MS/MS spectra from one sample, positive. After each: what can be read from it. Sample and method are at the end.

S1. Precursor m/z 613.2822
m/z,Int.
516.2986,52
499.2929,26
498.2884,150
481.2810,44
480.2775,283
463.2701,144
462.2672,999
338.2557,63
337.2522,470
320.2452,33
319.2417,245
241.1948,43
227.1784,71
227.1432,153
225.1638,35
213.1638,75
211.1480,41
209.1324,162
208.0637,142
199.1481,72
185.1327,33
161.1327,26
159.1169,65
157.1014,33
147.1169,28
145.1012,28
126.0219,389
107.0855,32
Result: Tentatively 3-Sulfocholyltaurine, CC(CCC(=O)NCCS(=O)(=O)O)C1CCC2C3C(O)CC4CC(OS(=O)(=O)O)CCC4(C)C3CC(O)C12C or a related isomer (C26H45NO10S2, [M+NH4]+). Likely class: Steroids and steroid derivatives. (p = 0.52). Retention 3.9 min.
Peak assignments: 516.2986 C26H46NO7S+ (H3NO3S lost); 462.2672 C22H40NO9+; 241.1948 C18H25+; 227.1784 C17H23+; 227.1432 C16H19O+; 213.1638 C16H21+; 211.1480 C16H19+; 208.0637 C7H14NO4S+; 199.1481 C15H19+; 159.1169 C12H15+; 126.0219 C2H8NO3S+
Ranked candidates for C26H45NO10S2 [M+NH4]+: 3-Sulfocholyltaurine, CC(CCC(=O)NCCS(=O)(=O)O)C1CCC2C3C(O)CC4CC(OS(=O)(=O)O)CCC4(C)C3CC(O)C12C, p=28%; CC(CCC(=O)NCCS(=O)(=O)O)C1CCC2C3C(OS(=O)(=O)O)CC4CC(O)CCC4(C)C3CC(O)C12C, p=14%; CC(CCC(=O)NCCS(=O)(=O)O)C1CCC2C3C(O)CC4CC(O)CCC4(C)C3CC(OS(=O)(=O)O)C12C (in silico), p=3%; not listed, p=55%

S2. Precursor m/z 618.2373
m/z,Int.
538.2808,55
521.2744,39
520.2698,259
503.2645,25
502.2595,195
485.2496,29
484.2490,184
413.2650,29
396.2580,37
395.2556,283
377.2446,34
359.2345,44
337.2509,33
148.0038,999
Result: Tentatively 3-Sulfocholyltaurine, CC(CCC(=O)NCCS(=O)(=O)O)C1CCC2C3C(O)CC4CC(OS(=O)(=O)O)CCC4(C)C3CC(O)C12C or a related isomer (C26H45NO10S2, [M+Na]+). Likely class: Steroids and steroid derivatives. (p = 0.52). Retention 3.9 min.
Peak assignments: 538.2808 C26H45NNaO7S+ (SO3 lost); 520.2698 C26H43NNaO6S+ (H2O4S lost)
Ranked candidates for C26H45NO10S2 [M+Na]+: 3-Sulfocholyltaurine, CC(CCC(=O)NCCS(=O)(=O)O)C1CCC2C3C(O)CC4CC(OS(=O)(=O)O)CCC4(C)C3CC(O)C12C, p=14%; CC(CCC(=O)NCCS(=O)(=O)O)C1CCC2C3C(OS(=O)(=O)O)CC4CC(O)CCC4(C)C3CC(O)C12C, p=9%; CC(CCC(=O)NCCS(=O)(=O)O)C1CCC2C3C(OS(=O)(=O)O)C(O)C4CC(O)CCC4(C)C3CCC12C, p=7%; not listed, p=70%

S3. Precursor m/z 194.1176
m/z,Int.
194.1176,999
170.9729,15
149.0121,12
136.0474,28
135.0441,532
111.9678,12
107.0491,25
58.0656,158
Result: Tentatively (4-carboxyphenyl)methyl-trimethylazanium, C[N+](C)(C)Cc1ccc(C(=O)O)cc1 (C11H16NO2, [M]+). (p = 0.58). Retention 3.2 min.
Peak assignments: 194.1176 C11H16NO2+ precursor; 135.0441 C8H7O2+ (C3H9N lost); 107.0491 C7H7O+ (C4H9NO lost); 58.0656 C3H8N+
Ranked candidates for C11H16NO2 [M]+: (4-carboxyphenyl)methyl-trimethylazanium, C[N+](C)(C)Cc1ccc(C(=O)O)cc1, p=58%; (3-carboxyphenyl)methyl-trimethylazanium, C[N+](C)(C)Cc1cccc(C(=O)O)c1, p=6%; not listed, p=36%

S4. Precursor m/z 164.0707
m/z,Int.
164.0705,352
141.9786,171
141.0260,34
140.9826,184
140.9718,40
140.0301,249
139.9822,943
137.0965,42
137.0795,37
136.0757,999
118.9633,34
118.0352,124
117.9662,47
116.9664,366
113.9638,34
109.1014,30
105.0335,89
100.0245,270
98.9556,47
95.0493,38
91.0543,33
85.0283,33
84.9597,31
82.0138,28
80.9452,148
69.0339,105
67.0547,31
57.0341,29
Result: Composition C9H10NO2+; not identified further. This ion alone may not settle the call. Much of the strong signal is not assigned to this ion. Retention 3.4 min.

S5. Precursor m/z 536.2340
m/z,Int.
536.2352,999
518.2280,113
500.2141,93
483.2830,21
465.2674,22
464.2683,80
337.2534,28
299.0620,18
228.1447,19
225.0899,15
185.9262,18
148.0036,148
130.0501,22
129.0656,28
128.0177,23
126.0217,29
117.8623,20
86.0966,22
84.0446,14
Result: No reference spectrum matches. Formula: undetermined. Mass differences fit 2 H2O to 500.2141. By mass alone: 130.0501 C5H8NO3+, 129.0656 C5H9N2O2+, 86.0966 C5H12N+, 84.0446 C4H6NO+. Commonly read as 86.0966 (leucine or isoleucine immonium), though other structures fit. Retention 3.9 min.

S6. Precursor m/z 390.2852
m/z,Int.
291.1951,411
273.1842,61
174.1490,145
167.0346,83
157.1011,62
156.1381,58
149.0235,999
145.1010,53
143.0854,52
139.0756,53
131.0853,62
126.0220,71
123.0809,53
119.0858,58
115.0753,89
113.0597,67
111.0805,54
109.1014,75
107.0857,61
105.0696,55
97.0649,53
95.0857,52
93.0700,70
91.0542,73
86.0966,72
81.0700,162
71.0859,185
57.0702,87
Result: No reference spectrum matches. Formula: undetermined. By mass alone: 157.1011 C12H13+, 145.1010 C11H13+, 143.0854 C11H11+, 131.0853 C10H11+, 123.0809 C8H11O+, 119.0858 C9H11+, 111.0805 C7H11O+, 109.1014 C8H13+, 107.0857 C8H11+, 105.0696 C8H9+, 97.0649 C6H9O+, 95.0857 C7H11+, 93.0700 C7H9+, 91.0542 C7H7+, 86.0966 C5H12N+, 81.0700 C6H9+, 71.0859 C5H11+, 57.0702 C4H9+. Retention 3.6 min.

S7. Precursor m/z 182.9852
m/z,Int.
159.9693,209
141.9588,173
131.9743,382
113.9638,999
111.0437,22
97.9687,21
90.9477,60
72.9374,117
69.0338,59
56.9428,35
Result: Likely inorganic or metal-containing ion. (p = 0.80). Retention 3.1 min.

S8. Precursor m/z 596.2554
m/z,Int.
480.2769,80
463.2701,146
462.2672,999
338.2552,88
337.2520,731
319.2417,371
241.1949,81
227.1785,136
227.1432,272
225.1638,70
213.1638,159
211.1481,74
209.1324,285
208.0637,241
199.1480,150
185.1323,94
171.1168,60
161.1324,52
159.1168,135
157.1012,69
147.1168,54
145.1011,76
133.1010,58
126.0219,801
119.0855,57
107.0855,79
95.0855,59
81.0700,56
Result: Tentatively 3-Sulfocholyltaurine, CC(CCC(=O)NCCS(=O)(=O)O)C1CCC2C3C(O)CC4CC(OS(=O)(=O)O)CCC4(C)C3CC(O)C12C or a related isomer (C26H45NO10S2, [M+H]+). Likely class: Steroids and steroid derivatives. (p = 0.52). Retention 3.7 min.
Peak assignments: 337.2520 C24H33O+; 319.2417 C24H31+; 241.1949 C18H25+; 227.1785 C17H23+; 227.1432 C16H19O+; 225.1638 C17H21+; 213.1638 C16H21+; 211.1481 C16H19+; 209.1324 C16H17+; 208.0637 C7H14NO4S+; 199.1480 C15H19+; 185.1323 C14H17+; 171.1168 C13H15+; 161.1324 C12H17+; 159.1168 C12H15+; 157.1012 C12H13+; 147.1168 C11H15+; 145.1011 C11H13+; 133.1010 C10H13+; 126.0219 C2H8NO3S+; 119.0855 C9H11+; 107.0855 C8H11+; 95.0855 C7H11+; 81.0700 C6H9+
Ranked candidates for C26H45NO10S2 [M+H]+: 3-Sulfocholyltaurine, CC(CCC(=O)NCCS(=O)(=O)O)C1CCC2C3C(O)CC4CC(OS(=O)(=O)O)CCC4(C)C3CC(O)C12C, p=40%; CC(CCC(=O)NCCS(=O)(=O)O)C1CCC2C3C(OS(=O)(=O)O)CC4CC(O)CCC4(C)C3CC(O)C12C, p=13%; CC(CCC(=O)NCCS(=O)(=O)O)C1CCC2C3C(OS(=O)(=O)O)C(O)C4CC(O)CCC4(C)C3CCC12C, p=6%; not listed, p=41%

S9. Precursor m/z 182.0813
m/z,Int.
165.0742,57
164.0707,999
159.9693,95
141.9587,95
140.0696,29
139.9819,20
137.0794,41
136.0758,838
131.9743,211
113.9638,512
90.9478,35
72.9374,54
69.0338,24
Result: C9H12NO3+; most likely C9H11NO3 as [M+H]+. No structure assigned. (p = 0.90). Retention 3.1 min.
Peak assignments: 164.0707 C9H10NO2+ (H2O lost); 136.0758 C8H10NO+ (CH2O2 lost)

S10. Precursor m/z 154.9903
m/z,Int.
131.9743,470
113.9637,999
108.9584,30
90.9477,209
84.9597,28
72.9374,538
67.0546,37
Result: Likely inorganic or metal-containing ion. (p = 0.80). Retention 3.0 min.

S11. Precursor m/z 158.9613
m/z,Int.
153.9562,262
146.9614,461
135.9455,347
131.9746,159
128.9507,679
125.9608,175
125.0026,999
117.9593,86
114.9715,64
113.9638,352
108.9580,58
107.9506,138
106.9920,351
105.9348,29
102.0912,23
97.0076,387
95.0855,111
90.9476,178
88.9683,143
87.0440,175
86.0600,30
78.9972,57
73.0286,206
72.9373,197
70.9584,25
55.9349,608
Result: Likely inorganic or metal-containing ion. (p = 0.80). Retention 3.6 min.

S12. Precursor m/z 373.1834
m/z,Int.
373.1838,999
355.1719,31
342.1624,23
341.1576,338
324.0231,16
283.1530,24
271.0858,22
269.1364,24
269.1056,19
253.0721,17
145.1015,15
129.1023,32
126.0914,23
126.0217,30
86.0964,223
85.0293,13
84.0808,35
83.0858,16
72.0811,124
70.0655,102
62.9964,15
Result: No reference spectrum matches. Tentative formulas, best first: C14H25N6O6+ 0.14. Mass differences fit CH4O to 341.1576. By mass alone: 129.1023 C6H13N2O+, 86.0964 C5H12N+, 84.0808 C5H10N+, 72.0811 C4H10N+, 70.0655 C4H8N+. Commonly read as 86.0964 (leucine or isoleucine immonium), 70.0655 (proline immonium), though other structures fit. Retention 3.0 min.

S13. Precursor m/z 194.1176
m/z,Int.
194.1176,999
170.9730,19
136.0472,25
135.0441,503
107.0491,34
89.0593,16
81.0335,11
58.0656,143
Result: Tentatively (4-carboxyphenyl)methyl-trimethylazanium, C[N+](C)(C)Cc1ccc(C(=O)O)cc1 (C11H16NO2, [M]+). (p = 0.57). Retention 3.6 min.
Peak assignments: 194.1176 C11H16NO2+ precursor; 135.0441 C8H7O2+ (C3H9N lost); 107.0491 C7H7O+ (C4H9NO lost); 58.0656 C3H8N+
Ranked candidates for C11H16NO2 [M]+: (4-carboxyphenyl)methyl-trimethylazanium, C[N+](C)(C)Cc1ccc(C(=O)O)cc1, p=57%; (3-carboxyphenyl)methyl-trimethylazanium, C[N+](C)(C)Cc1cccc(C(=O)O)c1, p=6%; not listed, p=37%

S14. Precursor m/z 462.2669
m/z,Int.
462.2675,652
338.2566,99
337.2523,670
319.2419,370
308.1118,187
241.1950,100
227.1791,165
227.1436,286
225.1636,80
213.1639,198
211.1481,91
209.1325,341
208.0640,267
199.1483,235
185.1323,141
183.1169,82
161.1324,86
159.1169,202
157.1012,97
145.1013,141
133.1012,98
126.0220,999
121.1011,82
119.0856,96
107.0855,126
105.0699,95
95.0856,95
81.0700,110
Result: Ion formula probably C26H40NO4S+. (p = 0.64). Retention 3.7 min.
Peak assignments: 462.2675 C26H40NO4S+ precursor; 337.2523 C24H33O+; 319.2419 C24H31+; 241.1950 C18H25+; 227.1791 C17H23+; 227.1436 C16H19O+; 225.1636 C17H21+; 213.1639 C16H21+; 211.1481 C16H19+; 209.1325 C16H17+; 208.0640 C7H14NO4S+; 199.1483 C15H19+; 185.1323 C14H17+; 183.1169 C14H15+; 161.1324 C12H17+; 159.1169 C12H15+; 157.1012 C12H13+; 145.1013 C11H13+; 133.1012 C10H13+; 126.0220 C2H8NO3S+; 121.1011 C9H13+; 119.0856 C9H11+; 107.0855 C8H11+; 105.0699 C8H9+; 95.0856 C7H11+; 81.0700 C6H9+

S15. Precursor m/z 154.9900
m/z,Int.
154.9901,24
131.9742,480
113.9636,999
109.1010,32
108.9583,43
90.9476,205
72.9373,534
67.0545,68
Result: Likely inorganic or metal-containing ion. (p = 0.80). Retention 3.9 min.

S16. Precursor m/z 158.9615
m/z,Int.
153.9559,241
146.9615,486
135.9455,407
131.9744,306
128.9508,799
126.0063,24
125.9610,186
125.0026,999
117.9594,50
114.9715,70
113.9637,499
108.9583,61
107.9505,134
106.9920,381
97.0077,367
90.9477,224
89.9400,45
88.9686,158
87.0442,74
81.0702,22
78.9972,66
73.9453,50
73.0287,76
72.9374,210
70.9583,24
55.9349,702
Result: Likely inorganic or metal-containing ion. (p = 0.80). Retention 3.1 min.

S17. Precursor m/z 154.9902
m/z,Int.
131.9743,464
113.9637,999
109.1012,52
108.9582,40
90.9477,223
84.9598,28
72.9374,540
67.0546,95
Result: Likely inorganic or metal-containing ion. (p = 0.80). Retention 3.2 min.

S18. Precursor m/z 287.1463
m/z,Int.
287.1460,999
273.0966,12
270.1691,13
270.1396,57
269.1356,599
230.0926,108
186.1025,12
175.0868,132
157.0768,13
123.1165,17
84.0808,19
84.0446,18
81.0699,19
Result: Ion formula probably C12H24NaO6+. (p = 0.51). Retention 3.2 min.
Peak assignments: 287.1460 C12H24NaO6+ precursor; 269.1356 C12H22NaO5+ (H2O lost)
Ranked candidates for C12H24O6 [M+Na]+: cyclododecane-1,1,2,2,3,3-hexol, OC1(O)CCCCCCCCCC(O)(O)C1(O)O, p=17%; cyclododecane-1,2,5,6,9,10-hexol, OC1CCC(O)C(O)CCC(O)C(O)CCC1O, p=7%; not listed, p=76%

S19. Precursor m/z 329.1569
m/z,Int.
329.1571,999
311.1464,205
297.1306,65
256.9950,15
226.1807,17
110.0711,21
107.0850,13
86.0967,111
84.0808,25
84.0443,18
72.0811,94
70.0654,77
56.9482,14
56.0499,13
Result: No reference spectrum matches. Tentative formulas, best first: C12H21N6O5+ 0.86. Top candidate: [M+H]+ of C12H20N6O5. If C12H21N6O5+: assigned ions: 311.1464 C12H19N6O4+, 297.1306 C11H17N6O4+, 110.0711 C5H8N3+, 107.0850 C8H11+, 86.0967 C5H12N+, 84.0808 C5H10N+, 84.0443 C4H6NO+, 72.0811 C4H10N+, 70.0654 C4H8N+, 56.0499 C3H6N+. Mass differences fit H2O to 311.1464, CH4O to 297.1306. Retention 3.0 min.

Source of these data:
Organism: Mus musculus
Instrument: Q Exactive
Preparation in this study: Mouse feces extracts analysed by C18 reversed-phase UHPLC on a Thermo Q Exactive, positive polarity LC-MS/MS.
Sample: medium: high-fat diet; material: feces
Title: SEED - Fpr1
Keywords: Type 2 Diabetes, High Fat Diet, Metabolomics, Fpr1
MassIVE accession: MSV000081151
